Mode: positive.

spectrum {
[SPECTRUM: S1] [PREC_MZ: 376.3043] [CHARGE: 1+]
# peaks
- 118.0503 : 100 [C4H8NO3+]
- 96.0450 : 89 [C5H6NO+]
- 358.2846 : 47
- 340.2825 : 18
- 88.0399 : 11 [C3H6NO2+]
- 95.0861 : 10 [C7H11+]
- 310.2742 : 10 [C19H36NO2+ loss of CH6O3]
- 282.2793 : 9 [C18H36NO+ loss of C2H6O4]
- 81.0706 : 8 [C6H9+]
- 312.2903 : 8 [C19H38NO2+ loss of CH2O2 + H2O]
- 76.0400 : 7 [C2H6NO2+]
- 322.2633 : 7
- 135.1171 : 6 [C10H15+]
- 109.1016 : 6 [C8H13+]
- 121.1014 : 5 [C9H13+]
- 83.0862 : 5 [C6H11+]
- 93.0705 : 5 [C7H9+]
- 107.0860 : 5 [C8H11+]
- 114.0553 : 4 [C5H8NO2+]
- 147.1171 : 4
- 294.2788 : 4
- 97.1018 : 4
}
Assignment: Tentative composition C20H42NO5+. This scan alone may not settle the call. Elutes at 8.7 min.
Structure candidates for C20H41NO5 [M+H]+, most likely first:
  CCCCCCCCCCCCCCC(O)C(O)C(CO)NCC(=O)O (in silico), p=0.12
  none of these, p=0.88

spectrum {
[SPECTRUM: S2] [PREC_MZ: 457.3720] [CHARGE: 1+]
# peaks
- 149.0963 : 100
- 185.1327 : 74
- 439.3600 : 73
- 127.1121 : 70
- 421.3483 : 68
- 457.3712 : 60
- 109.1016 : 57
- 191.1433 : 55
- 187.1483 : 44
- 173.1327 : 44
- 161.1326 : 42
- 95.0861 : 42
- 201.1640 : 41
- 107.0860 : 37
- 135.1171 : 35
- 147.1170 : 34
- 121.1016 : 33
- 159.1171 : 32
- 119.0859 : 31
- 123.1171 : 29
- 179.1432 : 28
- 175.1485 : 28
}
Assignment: Fragments with one fitting formula: 173.1327 C13H17+, 161.1326 C12H17+, 159.1171 C12H15+, 147.1170 C11H15+, 135.1171 C10H15+, 127.1121 C8H15O+, 123.1171 C9H15+, 121.1016 C9H13+, 119.0859 C9H11+, 109.1016 C8H13+, 107.0860 C8H11+, 95.0861 C7H11+. Formula candidates: C27H53O3S+, score 0.41. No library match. Elutes at 8.5 min.

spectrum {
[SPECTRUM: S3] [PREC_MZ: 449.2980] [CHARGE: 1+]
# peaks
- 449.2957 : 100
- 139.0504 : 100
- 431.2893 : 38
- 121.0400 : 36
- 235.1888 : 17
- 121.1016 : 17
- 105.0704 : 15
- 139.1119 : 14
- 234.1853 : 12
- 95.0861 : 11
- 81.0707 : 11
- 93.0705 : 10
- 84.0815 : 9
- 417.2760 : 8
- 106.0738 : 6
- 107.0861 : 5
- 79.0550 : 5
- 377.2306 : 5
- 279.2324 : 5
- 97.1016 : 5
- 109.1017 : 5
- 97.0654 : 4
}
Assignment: Losses from the precursor: H2O to 431.2893. Fragments with one fitting formula: 139.0504 C6H7N2O2+, 121.1016 C9H13+, 107.0861 C8H11+, 105.0704 C8H9+, 95.0861 C7H11+, 93.0705 C7H9+, 84.0815 C5H10N+, 81.0707 C6H9+. Formula: undetermined. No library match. Elutes at 8.5 min.

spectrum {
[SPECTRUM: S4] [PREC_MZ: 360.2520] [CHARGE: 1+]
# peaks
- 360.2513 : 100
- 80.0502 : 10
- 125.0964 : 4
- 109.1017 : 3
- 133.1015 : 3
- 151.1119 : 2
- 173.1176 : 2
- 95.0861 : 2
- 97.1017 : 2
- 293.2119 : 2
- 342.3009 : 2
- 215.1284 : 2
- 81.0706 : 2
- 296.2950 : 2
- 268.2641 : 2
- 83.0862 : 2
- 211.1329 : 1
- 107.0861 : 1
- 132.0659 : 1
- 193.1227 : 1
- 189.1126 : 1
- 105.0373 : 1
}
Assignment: Formula candidates: C22H34NO3+, score 0.77. If right, neutral C22H33NO3, [M+H]+. If C22H34NO3+: fragments: 293.2119 C18H29O3+, 211.1329 C12H19O3+, 193.1227 C12H17O2+, 173.1176 C9H17O3+, 151.1119 C10H15O+, 133.1015 C10H13+, 132.0659 C5H10NO3+, 125.0964 C8H13O+, 109.1017 C8H13+, 107.0861 C8H11+, 97.1017 C7H13+, 95.0861 C7H11+, 83.0862 C6H11+, 81.0706 C6H9+, 80.0502 C5H6N+. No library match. Elutes at 8.8 min.

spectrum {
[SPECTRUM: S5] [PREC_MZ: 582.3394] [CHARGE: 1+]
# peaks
- 146.0603 : 100 [C9H8NO+]
- 192.0658 : 71 [C10H10NO3+]
- 174.0553 : 51 [C10H8NO2+]
- 162.0552 : 45 [C9H8NO2+]
- 208.0609 : 28 [C10H10NO4+]
- 190.0503 : 15 [C10H8NO3+]
- 355.2632 : 5 [C24H35O2+]
- 81.0706 : 4
- 564.3505 : 4
- 550.3369 : 3
- 357.2769 : 3
- 546.3627 : 3
}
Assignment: Tentative composition C34H48NO7+. Elutes at 8.5 min.

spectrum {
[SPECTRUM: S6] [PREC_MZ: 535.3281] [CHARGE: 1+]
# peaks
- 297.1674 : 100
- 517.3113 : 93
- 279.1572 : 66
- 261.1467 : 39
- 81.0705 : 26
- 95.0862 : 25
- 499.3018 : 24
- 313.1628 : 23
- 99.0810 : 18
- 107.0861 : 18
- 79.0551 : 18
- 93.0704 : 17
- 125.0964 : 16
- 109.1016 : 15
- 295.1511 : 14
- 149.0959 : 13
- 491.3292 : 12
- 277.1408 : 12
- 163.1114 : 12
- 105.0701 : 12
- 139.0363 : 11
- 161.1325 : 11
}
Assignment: Fragments with one fitting formula: 161.1325 C12H17+, 125.0964 C8H13O+, 109.1016 C8H13+, 107.0861 C8H11+, 105.0701 C8H9+, 99.0810 C6H11O+, 95.0862 C7H11+, 93.0704 C7H9+, 81.0705 C6H9+, 79.0551 C6H7+. Formula: undetermined. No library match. Elutes at 8.7 min.

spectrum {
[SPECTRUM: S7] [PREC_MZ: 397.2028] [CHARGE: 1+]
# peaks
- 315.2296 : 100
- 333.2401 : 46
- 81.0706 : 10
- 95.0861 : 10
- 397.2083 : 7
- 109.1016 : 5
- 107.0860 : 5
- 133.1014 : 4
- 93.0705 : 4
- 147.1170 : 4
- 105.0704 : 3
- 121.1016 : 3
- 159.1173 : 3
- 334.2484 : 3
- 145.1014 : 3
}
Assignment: Fragments with one fitting formula: 95.0861 C7H11+, 81.0706 C6H9+. Formula: undetermined. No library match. Elutes at 8.4 min.

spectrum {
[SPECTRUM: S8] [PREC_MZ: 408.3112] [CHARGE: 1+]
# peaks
- 355.2633 : 100 [C24H35O2+ loss of 2 H2O + NH3]
- 337.2527 : 45 [C24H33O+ loss of H9NO3]
- 373.2738 : 36 [C24H37O3+ loss of H2O + NH3]
- 319.2421 : 9 [C24H31+ loss of H11NO4]
- 408.3111 : 8 [C24H42NO4+ precursor]
- 213.1639 : 6 [C16H21+]
- 285.2212 : 3
- 159.1169 : 3
- 227.1790 : 3
}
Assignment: [M+NH4]+ of C24H38O4; probably 7alpha-hydroxy-3-oxo-5beta-cholan-24-oate, CC(CCC(=O)O)C1CCC2C3C(O)CC4CC(=O)CCC4(C)C3CCC12C or a near isomer. Elutes at 8.7 min.
Structure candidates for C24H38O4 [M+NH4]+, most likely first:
  12alpha-hydroxy-3-oxo-5beta-cholan-24-oate, CC(CCC(=O)O)C1CCC2C3CCC4CC(=O)CCC4(C)C3CC(O)C12C, p=0.28
  7alpha-hydroxy-3-oxo-5beta-cholan-24-oate, CC(CCC(=O)O)C1CCC2C3C(O)CC4CC(=O)CCC4(C)C3CCC12C, p=0.21
  CC(CCC(=O)O)C1CCC2C3CC(=O)C4CC(O)CCC4(C)C3CCC12C, p=0.03
  none of these, p=0.48

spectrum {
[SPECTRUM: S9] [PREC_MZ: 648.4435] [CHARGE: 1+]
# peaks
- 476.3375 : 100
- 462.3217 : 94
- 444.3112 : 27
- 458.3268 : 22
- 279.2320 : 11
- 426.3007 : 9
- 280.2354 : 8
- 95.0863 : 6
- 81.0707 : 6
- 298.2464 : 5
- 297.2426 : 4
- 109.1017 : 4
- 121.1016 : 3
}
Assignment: Fragments with one fitting formula: 95.0863 C7H11+, 81.0707 C6H9+. Formula: undetermined. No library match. Elutes at 8.6 min.

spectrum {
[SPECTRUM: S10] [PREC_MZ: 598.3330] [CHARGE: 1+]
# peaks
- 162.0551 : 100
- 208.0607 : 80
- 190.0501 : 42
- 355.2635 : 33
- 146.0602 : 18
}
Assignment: Formula candidates: C27H53NO11P+, score 0.11. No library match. Elutes at 8.4 min.

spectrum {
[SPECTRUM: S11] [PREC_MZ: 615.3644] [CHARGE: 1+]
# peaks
- 208.0607 : 100 [C10H10NO4+]
- 162.0551 : 63 [C9H8NO2+]
- 190.0501 : 34 [C10H8NO3+]
- 355.2634 : 32 [C24H35O2+]
- 146.0603 : 5 [C9H8NO+]
}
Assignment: Tentative composition C34H51N2O8+. Elutes at 8.4 min.

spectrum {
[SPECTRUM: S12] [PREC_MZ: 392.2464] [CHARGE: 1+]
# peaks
- 95.0861 : 100 [C7H11+]
- 81.0706 : 89 [C6H9+]
- 293.2470 : 66 [C19H33O2+ loss of H5NO3S]
- 109.1017 : 45 [C8H13+]
- 123.1172 : 28 [C9H15+]
- 137.1326 : 25 [C10H17+]
- 243.2109 : 21 [C18H27+]
- 261.2215 : 21 [C18H29O+]
- 173.1326 : 20 [C13H17+]
- 121.1016 : 16 [C9H13+]
- 151.1483 : 13 [C11H19+]
- 107.0861 : 13 [C8H11+]
- 135.1171 : 12 [C10H15+]
- 159.1170 : 12 [C12H15+]
- 93.0705 : 12 [C7H9+]
- 203.1279 : 12 [C10H19O4+]
- 275.2007 : 11 [C18H27O2+]
- 131.0858 : 11 [C10H11+]
- 149.1327 : 11 [C11H17+]
- 293.2119 : 11 [C18H29O3+ loss of CH9NO2S]
- 187.1482 : 9 [C14H19+]
- 147.1170 : 9 [C11H15+]
}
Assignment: Ion C19H38NO5S+, likely [M+NH4]+ of C19H34O5S; structure open. Elutes at 8.5 min.

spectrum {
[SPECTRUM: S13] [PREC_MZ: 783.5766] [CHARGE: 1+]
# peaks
- 357.2787 : 100 [C24H37O2+]
- 355.2634 : 36 [C24H35O2+]
- 337.2527 : 15 [C24H33O+]
- 373.2739 : 15 [C24H37O3+]
- 339.2677 : 15 [C24H35O+]
- 356.2667 : 11
- 215.1796 : 7 [C16H23+]
- 135.1170 : 6 [C10H15+]
- 321.2575 : 6 [C24H33+]
- 247.1695 : 5 [C16H23O2+]
- 221.1538 : 5 [C14H21O2+]
- 161.1327 : 5 [C12H17+]
- 243.2108 : 5 [C18H27+]
- 338.2560 : 5
- 147.1170 : 5 [C11H15+]
- 121.1015 : 4 [C9H13+]
- 195.1382 : 4 [C12H19O2+]
- 374.2773 : 4
- 95.0861 : 4 [C7H11+]
- 175.1483 : 4
- 81.0705 : 4
- 149.1327 : 4
}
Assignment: Tentative composition C48H79O8+. Elutes at 8.7 min.
Structure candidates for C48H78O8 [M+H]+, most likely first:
  CC(CCC(=O)O)C1CCC2C3C(O)CC4CC(OC(=O)CCC(C)C5CCC6C7C(O)CC8CC(O)CCC8(C)C7CC(O)C56C)CCC4(C)C3CCC12C, p=0.08
  CC(CCC(=O)OC1CCC2(C)C(C1)CC(O)C1C2CC(O)C2(C)C(C(C)CCC(=O)O)CCC12)C1CCC2C3CCC4CC(O)CCC4(C)C3CC(O)C12C, p=0.03
  none of these, p=0.89

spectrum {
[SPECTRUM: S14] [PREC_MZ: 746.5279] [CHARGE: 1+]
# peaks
- 131.0706 : 100 [C6H11O3+]
- 103.0759 : 14 [C5H11O2+]
- 117.0915 : 11 [C6H13O2+]
- 189.1124 : 6 [C9H17O4+]
- 175.1332 : 4 [C9H19O3+]
}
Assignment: Ion C36H76NO14+, likely [M+NH4]+ of C36H72O14; structure open. Elutes at 8.6 min.
Structure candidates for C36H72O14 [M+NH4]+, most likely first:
  CC(O)COC(C)COC(C)COC(C)COC(C)COC(C)COC(C)COC(C)COC(C)COC(C)COC(C)COC(C)C(=O)O (in silico), p=0.10
  CC(O)COC(C)COC(C)COC(C)COC(C)COC(C)COC(C)COC(C)COC(C)COC(C)COC(C)COCCC(=O)O, p=0.05
  none of these, p=0.85

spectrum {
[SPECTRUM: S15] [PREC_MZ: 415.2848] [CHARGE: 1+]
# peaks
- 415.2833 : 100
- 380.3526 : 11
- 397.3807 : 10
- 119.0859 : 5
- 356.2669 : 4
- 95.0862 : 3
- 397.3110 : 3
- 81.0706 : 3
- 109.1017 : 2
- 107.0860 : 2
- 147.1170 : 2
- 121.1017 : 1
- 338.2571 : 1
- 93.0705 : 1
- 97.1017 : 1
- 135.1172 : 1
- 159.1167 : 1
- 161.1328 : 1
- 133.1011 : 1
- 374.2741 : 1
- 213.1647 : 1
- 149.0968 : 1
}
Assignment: Fragments with one fitting formula: 161.1328 C12H17+, 159.1167 C12H15+, 149.0968 C10H13O+, 147.1170 C11H15+, 135.1172 C10H15+, 133.1011 C10H13+, 121.1017 C9H13+, 119.0859 C9H11+, 109.1017 C8H13+, 107.0860 C8H11+, 97.1017 C7H13+, 95.0862 C7H11+, 93.0705 C7H9+, 81.0706 C6H9+. Formula: undetermined. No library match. Elutes at 8.7 min.

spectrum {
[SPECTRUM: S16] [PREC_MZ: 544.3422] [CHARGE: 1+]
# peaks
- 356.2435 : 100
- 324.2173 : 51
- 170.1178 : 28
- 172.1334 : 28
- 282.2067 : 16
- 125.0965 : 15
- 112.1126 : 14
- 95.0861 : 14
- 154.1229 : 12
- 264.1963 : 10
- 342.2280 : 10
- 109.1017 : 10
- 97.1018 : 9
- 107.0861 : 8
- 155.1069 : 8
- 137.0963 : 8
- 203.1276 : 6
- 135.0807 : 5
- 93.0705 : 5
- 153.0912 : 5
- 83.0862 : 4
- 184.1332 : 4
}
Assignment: Fragments with one fitting formula: 154.1229 C9H16NO+, 135.0807 C9H11O+, 125.0965 C8H13O+, 112.1126 C7H14N+, 109.1017 C8H13+, 107.0861 C8H11+, 97.1018 C7H13+, 95.0861 C7H11+, 93.0705 C7H9+. Formula candidates: C28H51NO7P+, score 0.13. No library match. Elutes at 8.7 min.

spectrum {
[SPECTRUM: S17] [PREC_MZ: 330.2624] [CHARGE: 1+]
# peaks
- 81.0706 : 100 [C6H9+]
- 95.0861 : 87 [C7H11+]
- 277.2164 : 76 [C18H29O2+ loss of 2 H2O + NH3]
- 109.1017 : 63 [C8H13+]
- 175.0968 : 51 [C8H15O4+]
- 83.0862 : 45 [C6H11+]
- 93.0705 : 44 [C7H9+]
- 173.1178 : 41 [C9H17O3+]
- 295.2271 : 39 [C18H31O3+ loss of H2O + NH3]
- 135.1170 : 35 [C10H15+]
- 121.1016 : 34 [C9H13+]
- 107.0861 : 32 [C8H11+]
- 149.1328 : 29 [C11H17+]
- 99.0809 : 28 [C6H11O+]
- 147.1169 : 27 [C11H15+]
- 105.0704 : 27 [C8H9+]
- 161.1326 : 27 [C12H17+]
- 165.1275 : 26 [C11H17O+]
- 123.1172 : 26 [C9H15+]
- 111.0809 : 25 [C7H11O+]
- 96.0894 : 25
- 119.0859 : 24 [C9H11+]
}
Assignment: Ion C18H36NO4+, likely [M+NH4]+ of C18H32O4; structure open. This scan alone may not settle the call. Elutes at 8.6 min.

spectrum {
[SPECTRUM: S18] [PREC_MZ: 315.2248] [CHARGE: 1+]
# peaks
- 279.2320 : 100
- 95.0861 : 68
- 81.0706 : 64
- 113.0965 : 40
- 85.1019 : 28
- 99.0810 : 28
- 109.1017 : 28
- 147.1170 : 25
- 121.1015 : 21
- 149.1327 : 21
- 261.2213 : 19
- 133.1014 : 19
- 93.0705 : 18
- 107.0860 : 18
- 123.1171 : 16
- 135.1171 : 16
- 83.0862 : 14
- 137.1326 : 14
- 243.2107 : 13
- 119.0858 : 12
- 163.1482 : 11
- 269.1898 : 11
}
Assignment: Fragments with one fitting formula: 113.0965 C7H13O+, 109.1017 C8H13+, 107.0860 C8H11+, 99.0810 C6H11O+, 95.0861 C7H11+, 93.0705 C7H9+, 85.1019 C6H13+, 83.0862 C6H11+, 81.0706 C6H9+. Formula: undetermined. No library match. Elutes at 8.3 min.

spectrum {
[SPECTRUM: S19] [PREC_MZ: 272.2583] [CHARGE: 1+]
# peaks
- 272.2587 : 100 [C16H34NO2+ precursor]
- 242.2481 : 41 [C15H32NO+ loss of CH2O]
- 254.2481 : 29 [C16H32NO+ loss of H2O]
- 226.2533 : 12 [C15H32N+ loss of CH2O2]
- 95.0862 : 6 [C7H11+]
- 81.0706 : 4 [C6H9+]
- 109.1017 : 4 [C8H13+]
- 83.0862 : 3 [C6H11+]
- 86.0607 : 3 [C4H8NO+]
- 236.2374 : 3 [C16H30N+ loss of 2 H2O]
- 212.2378 : 3 [C14H30N+ loss of C2H4O2]
- 97.1019 : 2 [C7H13+]
- 85.1018 : 2 [C6H13+]
- 224.2372 : 2 [C15H30N+ loss of CH4O2]
- 93.0705 : 2
- 237.2213 : 2
- 83.0497 : 1
- 121.1014 : 1
- 123.1173 : 1
}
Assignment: [M+H]+ of C16H33NO2; a weak lead is 3-dehydrohexadecasphinganine, CCCCCCCCCCCCCC(=O)C(N)CO or something close to it. Elutes at 8.3 min.
Structure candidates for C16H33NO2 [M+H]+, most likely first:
  3-dehydrohexadecasphinganine, CCCCCCCCCCCCCC(=O)C(N)CO, p=0.56
  none of these, p=0.44

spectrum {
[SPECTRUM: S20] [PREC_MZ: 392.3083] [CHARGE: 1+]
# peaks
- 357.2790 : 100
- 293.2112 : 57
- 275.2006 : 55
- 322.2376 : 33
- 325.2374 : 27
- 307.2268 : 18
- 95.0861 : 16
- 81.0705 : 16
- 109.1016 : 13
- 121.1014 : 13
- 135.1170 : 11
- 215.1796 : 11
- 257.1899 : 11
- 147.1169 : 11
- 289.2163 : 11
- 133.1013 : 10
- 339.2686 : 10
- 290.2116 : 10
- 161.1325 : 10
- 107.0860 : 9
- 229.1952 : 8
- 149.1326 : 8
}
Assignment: Fragments with one fitting formula: 161.1325 C12H17+, 149.1326 C11H17+, 147.1169 C11H15+, 135.1170 C10H15+, 133.1013 C10H13+, 121.1014 C9H13+, 109.1016 C8H13+, 107.0860 C8H11+, 95.0861 C7H11+, 81.0705 C6H9+. Formula: undetermined. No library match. Elutes at 8.6 min.

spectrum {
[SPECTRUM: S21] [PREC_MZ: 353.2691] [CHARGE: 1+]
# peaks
- 335.3056 : 100
- 305.2952 : 62
- 261.2214 : 51 [C18H29O+ loss of C3H8O3]
- 95.0861 : 33 [C7H11+]
- 81.0705 : 30 [C6H9+]
- 291.2795 : 30
- 243.2108 : 23 [C18H27+]
- 121.1015 : 19 [C9H13+]
- 93.0704 : 18 [C7H9+]
- 135.1170 : 18 [C10H15+]
- 109.1016 : 17 [C8H13+]
- 107.0860 : 17 [C8H11+]
- 149.1327 : 16 [C11H17+]
- 163.1482 : 12 [C12H19+]
- 173.1326 : 12 [C13H17+]
- 131.0858 : 11 [C10H11+]
- 79.0549 : 10 [C6H7+]
- 145.1013 : 10 [C11H13+]
- 335.2614 : 9
- 159.1168 : 9 [C12H15+]
- 123.1171 : 8 [C9H15+]
- 147.1169 : 8 [C11H15+]
}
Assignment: Composition C21H37O4+; not identified further. Elutes at 8.8 min.

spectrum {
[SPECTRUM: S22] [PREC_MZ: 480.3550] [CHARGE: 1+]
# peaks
- 480.3550 : 100 [C24H50NO8+ precursor]
- 118.0503 : 34 [C4H8NO3+]
- 462.3430 : 15 [C24H48NO7+ loss of H2O]
- 117.0550 : 15 [C5H9O3+]
- 222.0974 : 14 [C8H16NO6+]
- 99.0446 : 11 [C5H7O2+]
- 318.3006 : 10 [C18H40NO3+]
- 88.0400 : 8 [C3H6NO2+]
- 300.2901 : 8 [C18H38NO2+]
- 180.0873 : 4 [C6H14NO5+]
- 81.0706 : 4 [C6H9+]
- 204.0870 : 4 [C8H14NO5+]
- 95.0860 : 4 [C7H11+]
- 134.0813 : 3 [C5H12NO3+]
- 98.0606 : 3 [C5H8NO+]
- 282.2800 : 3 [C18H36NO+]
- 158.0814 : 3 [C7H12NO3+]
- 444.3359 : 2
- 176.0926 : 2 [C7H14NO4+]
- 109.1018 : 2 [C8H13+]
- 93.0704 : 2 [C7H9+]
- 121.1017 : 2 [C9H13+]
}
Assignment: Tentative composition C24H50NO8+. Elutes at 8.4 min.

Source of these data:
Source: Mus musculus
Acquired on: Q Exactive
Preparation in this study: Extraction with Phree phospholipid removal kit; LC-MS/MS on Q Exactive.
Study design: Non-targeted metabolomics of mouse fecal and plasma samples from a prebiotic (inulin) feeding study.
Material: feces
Extract: Phree phospholipid removal kit
Treatment: inulin prebiotic
Project: Plasma and Fecal Samples
MassIVE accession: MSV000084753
